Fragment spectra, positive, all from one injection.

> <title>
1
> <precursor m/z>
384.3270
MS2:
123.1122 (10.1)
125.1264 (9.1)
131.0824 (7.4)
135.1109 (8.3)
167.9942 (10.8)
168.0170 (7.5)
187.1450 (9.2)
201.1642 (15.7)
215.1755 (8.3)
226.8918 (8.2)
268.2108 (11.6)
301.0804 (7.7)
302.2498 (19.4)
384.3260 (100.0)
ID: Best ion formula, uncertain: C26H42NO+. A better scan would help confirm this. Retention time: 8.0 min.

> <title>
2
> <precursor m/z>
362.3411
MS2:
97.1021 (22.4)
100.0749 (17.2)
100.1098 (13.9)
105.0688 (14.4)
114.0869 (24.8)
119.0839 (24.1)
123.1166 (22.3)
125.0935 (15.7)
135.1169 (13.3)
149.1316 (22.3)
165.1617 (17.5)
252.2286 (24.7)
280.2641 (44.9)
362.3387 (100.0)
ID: Ion C24H44NO+, likely [M+H]+ of C24H43NO; structure open. Retention time: 8.0 min.

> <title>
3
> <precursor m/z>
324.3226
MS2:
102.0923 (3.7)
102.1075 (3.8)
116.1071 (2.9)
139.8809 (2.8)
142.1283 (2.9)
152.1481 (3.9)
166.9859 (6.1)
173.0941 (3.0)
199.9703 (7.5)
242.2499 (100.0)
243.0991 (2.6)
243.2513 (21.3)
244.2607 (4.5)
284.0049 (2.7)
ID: The ion is C21H42NO+. A better scan would help confirm this. Retention time: 8.1 min.

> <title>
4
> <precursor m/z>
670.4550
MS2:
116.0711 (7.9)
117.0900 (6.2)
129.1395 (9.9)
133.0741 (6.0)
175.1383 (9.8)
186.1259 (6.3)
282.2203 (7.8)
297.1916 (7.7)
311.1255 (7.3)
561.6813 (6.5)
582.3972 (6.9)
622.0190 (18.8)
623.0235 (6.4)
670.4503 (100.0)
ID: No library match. No formula scored well. Small ions: 129.1395 C7H17N2+, 116.0711 C5H10NO2+. Retention time: 8.1 min.

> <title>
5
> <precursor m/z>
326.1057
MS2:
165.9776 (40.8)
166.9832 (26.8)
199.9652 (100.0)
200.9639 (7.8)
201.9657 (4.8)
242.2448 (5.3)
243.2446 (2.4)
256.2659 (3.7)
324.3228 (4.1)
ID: Best ion formula, uncertain: C16H24NS3+. (p = 0.53). Retention time: 8.1 min.
Annotated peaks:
m/z 165.9776 C7H4NS2+
m/z 199.9652 C7H6NS3+

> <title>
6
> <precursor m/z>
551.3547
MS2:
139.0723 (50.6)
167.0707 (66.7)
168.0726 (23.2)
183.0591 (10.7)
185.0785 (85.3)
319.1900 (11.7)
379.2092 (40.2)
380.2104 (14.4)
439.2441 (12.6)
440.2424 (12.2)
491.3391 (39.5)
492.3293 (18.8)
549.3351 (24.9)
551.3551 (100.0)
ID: Ion C29H52NaO8+, likely [M+Na]+ of C29H52O8; structure open. (p = 0.80). Retention time: 8.2 min.
Annotated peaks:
m/z 139.0723 C6H12NaO2+
m/z 167.0707 C9H11O3+
m/z 185.0785 C7H14NaO4+
m/z 319.1900 C17H28NaO4+
m/z 379.2092 C19H32NaO6+
m/z 491.3391 C29H47O6+ loss of H5NaO2
m/z 551.3551 C29H52NaO8+ (precursor)

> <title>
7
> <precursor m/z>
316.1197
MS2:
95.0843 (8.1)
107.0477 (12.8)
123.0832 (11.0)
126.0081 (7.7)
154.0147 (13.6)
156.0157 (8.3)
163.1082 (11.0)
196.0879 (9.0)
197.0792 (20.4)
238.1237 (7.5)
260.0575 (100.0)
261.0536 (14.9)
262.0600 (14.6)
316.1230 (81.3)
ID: Tentatively Bumetrizole, Cc1cc(-n2nc3ccc(Cl)cc3n2)c(O)c(C(C)(C)C)c1 (C17H18ClN3O, [M+H]+). Likely class: Azoles. (p = 0.58). Retention time: 8.2 min.
Chance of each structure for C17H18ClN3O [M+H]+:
Bumetrizole, Cc1cc(-n2nc3ccc(Cl)cc3n2)c(O)c(C(C)(C)C)c1, p=58%
something else, p=42%
Annotated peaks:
m/z 95.0843 C7H11+
m/z 238.1237 C16H16NO+ loss of CH3ClN2
m/z 260.0575 C13H11ClN3O+ loss of C4H8
m/z 316.1230 C17H19ClN3O+ (precursor)

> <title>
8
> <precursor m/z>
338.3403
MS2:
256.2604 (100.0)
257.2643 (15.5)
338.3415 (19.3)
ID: The ion is C22H44NO+. A better scan would help confirm this. Some main peaks are unassigned, so the spectrum may be mixed. Retention time: 8.3 min.

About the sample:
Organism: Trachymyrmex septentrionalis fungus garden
MS platform: maXis
Preparation in this study: Fungus gardens extracted with dichloromethane:methanol 2:1; UltiMate 3000 UPLC, Kinetex C18 1.7 um 50x2.1 mm column, maXis Q-TOF, ESI positive.
Material: fungus garden
Extract: dichloromethane-methanol 2:1
Method: reverse phase C18, ESI positive, maXis Q-TOF
Latitude and longitude as deposited: 34.39 N, 79.00 W
Dataset: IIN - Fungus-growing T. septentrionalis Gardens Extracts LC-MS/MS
